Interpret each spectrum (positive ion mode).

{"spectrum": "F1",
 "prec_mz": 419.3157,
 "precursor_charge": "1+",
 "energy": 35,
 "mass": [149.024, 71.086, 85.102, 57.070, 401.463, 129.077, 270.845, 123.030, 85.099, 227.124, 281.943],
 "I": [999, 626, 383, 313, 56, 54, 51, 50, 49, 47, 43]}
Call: Candidate ion formulas, none certain: C26H43O4+ (66% of fragment height). Top candidate: [M+H]+ of C26H42O4. Assuming C26H43O4+: fragment formulas: 149.024 C8H5O3+, 85.102 C6H13+, 71.086 C5H11+, 57.070 C4H9+. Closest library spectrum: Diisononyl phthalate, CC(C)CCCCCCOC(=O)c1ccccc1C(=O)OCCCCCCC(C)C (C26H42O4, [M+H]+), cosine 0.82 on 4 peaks; too weak to name it. Observed at 4.2 min.

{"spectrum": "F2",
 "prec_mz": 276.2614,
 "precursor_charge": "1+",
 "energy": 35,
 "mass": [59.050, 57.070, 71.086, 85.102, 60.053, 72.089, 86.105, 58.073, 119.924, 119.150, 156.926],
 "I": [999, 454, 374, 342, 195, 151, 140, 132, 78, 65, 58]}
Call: Ion C16H35O3+, likely [M+H]+ of C16H34O3; structure open. What was isolated is the M+1 isotope of that ion. Observed at 4.2 min.

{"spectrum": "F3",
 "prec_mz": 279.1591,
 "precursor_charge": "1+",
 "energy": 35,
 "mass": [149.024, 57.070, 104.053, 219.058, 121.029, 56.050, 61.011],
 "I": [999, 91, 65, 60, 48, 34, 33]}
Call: [M+H]+ of C16H22O4; probably Dibutyl phthalate, CCCCOC(=O)c1ccccc1C(=O)OCCCC or a near isomer. Class: Benzene and substituted derivatives. Observed at 4.2 min.
Annotated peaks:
57.070 C4H9+
121.029 C7H5O2+
149.024 C8H5O3+
Ranked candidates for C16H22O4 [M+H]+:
Dibutyl phthalate, CCCCOC(=O)c1ccccc1C(=O)OCCCC (0.82)
Diisobutyl phthalate, CC(C)COC(=O)c1ccccc1C(=O)OCC(C)C (0.06)
not listed (0.12)

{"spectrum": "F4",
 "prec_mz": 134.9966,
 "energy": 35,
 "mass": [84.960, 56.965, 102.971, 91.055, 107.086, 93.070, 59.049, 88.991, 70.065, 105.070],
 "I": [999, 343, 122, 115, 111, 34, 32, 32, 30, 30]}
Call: Reads as calcium adduct ion (CaC2H7O4+). The spectrum may be mixed. Observed at 4.2 min.

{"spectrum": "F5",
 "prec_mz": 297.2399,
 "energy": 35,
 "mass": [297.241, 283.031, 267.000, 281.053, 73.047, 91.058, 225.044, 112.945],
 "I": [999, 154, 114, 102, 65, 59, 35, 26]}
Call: The ion is C16H34NaO3+. This ion alone may not settle the call. Observed at 4.3 min.

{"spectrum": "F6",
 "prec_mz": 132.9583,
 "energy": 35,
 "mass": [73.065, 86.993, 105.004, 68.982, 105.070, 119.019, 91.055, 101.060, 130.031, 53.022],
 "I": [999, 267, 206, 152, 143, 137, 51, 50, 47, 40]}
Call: Unknown. The spectrum may be mixed. Observed at 4.3 min.

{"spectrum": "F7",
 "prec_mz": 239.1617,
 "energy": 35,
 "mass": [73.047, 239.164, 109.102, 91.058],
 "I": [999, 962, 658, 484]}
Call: Likely siloxane background ion. A better scan would help confirm this. The spectrum may be mixed. Observed at 4.3 min.

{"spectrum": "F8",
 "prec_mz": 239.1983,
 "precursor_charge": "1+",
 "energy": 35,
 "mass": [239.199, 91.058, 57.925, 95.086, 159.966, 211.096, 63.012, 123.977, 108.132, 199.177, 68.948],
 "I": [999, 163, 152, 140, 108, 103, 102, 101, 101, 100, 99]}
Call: Likely siloxane background ion. A better scan would help confirm this. Observed at 4.3 min.

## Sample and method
Organism or sample type: Vibrio cholerae
Acquired on: Thermo Fusion Orbitrap
Material: bacterial cells
Method: rp pos
Strain: N16961 background
Sample: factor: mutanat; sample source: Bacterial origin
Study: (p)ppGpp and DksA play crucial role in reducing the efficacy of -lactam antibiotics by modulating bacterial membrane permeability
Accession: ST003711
